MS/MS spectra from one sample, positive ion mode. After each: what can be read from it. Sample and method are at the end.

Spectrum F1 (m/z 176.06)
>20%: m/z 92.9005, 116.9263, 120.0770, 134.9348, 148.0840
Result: Likely inorganic or metal-containing ion. A better scan would help confirm this. tR 535 s.

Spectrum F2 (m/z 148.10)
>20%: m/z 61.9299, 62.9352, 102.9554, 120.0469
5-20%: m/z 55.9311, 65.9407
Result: Likely inorganic or metal-containing ion. tR 533 s.

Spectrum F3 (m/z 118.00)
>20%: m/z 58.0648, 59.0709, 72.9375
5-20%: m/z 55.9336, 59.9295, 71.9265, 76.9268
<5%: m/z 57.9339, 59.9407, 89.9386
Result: Likely inorganic or metal-containing ion. tR 534 s.

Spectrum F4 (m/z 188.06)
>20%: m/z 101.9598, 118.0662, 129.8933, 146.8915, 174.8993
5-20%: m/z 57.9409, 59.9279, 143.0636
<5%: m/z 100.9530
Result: Likely inorganic or metal-containing ion. tR 533 s.

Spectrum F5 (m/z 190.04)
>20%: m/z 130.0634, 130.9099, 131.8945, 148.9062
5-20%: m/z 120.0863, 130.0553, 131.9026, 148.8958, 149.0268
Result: Likely inorganic or metal-containing ion. A better scan would help confirm this. tR 535 s.

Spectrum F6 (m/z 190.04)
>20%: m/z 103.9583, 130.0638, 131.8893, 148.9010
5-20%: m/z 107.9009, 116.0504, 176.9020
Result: Likely inorganic or metal-containing ion. A better scan would help confirm this. tR 533 s.

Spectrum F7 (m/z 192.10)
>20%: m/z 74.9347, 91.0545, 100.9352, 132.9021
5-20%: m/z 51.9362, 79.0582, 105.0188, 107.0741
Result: Likely inorganic or metal-containing ion. A better scan would help confirm this. tR 533 s.

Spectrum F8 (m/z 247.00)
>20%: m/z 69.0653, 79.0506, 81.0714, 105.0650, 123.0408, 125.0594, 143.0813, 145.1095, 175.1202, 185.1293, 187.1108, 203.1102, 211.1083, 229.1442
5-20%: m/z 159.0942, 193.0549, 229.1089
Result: No confident match or formula. tR 535 s.

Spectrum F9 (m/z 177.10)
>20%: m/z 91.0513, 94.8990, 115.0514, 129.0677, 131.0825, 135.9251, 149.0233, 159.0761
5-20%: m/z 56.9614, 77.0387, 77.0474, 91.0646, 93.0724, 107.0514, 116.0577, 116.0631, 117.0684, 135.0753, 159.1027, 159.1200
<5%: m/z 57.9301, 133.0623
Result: Likely inorganic or metal-containing ion. A better scan would help confirm this. tR 534 s.

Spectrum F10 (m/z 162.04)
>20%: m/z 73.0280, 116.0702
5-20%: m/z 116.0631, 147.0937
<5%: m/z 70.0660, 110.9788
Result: Fragments with one fitting formula: 73.0280 C3H5O2+. tR 535 s.

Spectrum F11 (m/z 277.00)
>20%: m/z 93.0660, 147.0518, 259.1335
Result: Likely inorganic or metal-containing ion. A better scan would help confirm this. tR 534 s.

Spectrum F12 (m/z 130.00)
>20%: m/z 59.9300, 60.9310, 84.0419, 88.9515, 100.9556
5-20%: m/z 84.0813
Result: Likely inorganic or metal-containing ion. tR 534 s.

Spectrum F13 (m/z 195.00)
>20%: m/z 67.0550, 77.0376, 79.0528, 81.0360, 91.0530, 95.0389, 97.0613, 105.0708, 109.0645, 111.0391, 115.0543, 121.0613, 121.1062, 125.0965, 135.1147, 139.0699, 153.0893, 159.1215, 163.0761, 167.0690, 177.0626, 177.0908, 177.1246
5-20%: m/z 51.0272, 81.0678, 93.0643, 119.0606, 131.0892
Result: No annotation. tR 534 s.

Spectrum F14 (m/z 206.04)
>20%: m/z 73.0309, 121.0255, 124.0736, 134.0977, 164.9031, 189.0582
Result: Likely inorganic or metal-containing ion. A better scan would help confirm this. tR 533 s.

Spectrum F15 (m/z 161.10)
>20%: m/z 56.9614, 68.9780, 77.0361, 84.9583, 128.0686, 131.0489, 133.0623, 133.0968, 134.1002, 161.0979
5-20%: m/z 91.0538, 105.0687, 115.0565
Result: Likely inorganic or metal-containing ion. A better scan would help confirm this. tR 534 s.

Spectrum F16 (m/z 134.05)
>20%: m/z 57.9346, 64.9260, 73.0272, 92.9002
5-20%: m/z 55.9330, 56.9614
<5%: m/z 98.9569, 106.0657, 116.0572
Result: Likely inorganic or metal-containing ion. A better scan would help confirm this. tR 533 s.

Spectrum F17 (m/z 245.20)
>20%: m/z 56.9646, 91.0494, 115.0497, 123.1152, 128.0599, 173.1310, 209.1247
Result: Likely inorganic or metal-containing ion. A better scan would help confirm this. tR 534 s.

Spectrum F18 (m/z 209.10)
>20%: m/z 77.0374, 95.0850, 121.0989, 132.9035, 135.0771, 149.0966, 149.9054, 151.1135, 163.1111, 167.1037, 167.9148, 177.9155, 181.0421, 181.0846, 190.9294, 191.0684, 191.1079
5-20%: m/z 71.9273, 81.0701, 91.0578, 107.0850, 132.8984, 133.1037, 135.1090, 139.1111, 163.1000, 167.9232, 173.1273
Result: Likely inorganic or metal-containing ion. A better scan would help confirm this. tR 534 s.

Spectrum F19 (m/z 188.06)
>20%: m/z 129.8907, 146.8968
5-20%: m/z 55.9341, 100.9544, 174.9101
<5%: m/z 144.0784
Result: Likely inorganic or metal-containing ion. tR 535 s.

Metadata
Organism or sample type: Mus musculus
Mass spectrometer: ABI Sciex 5600 TripleTOF
Treatment: untreated control
Material: serum
Genotype: wild type
This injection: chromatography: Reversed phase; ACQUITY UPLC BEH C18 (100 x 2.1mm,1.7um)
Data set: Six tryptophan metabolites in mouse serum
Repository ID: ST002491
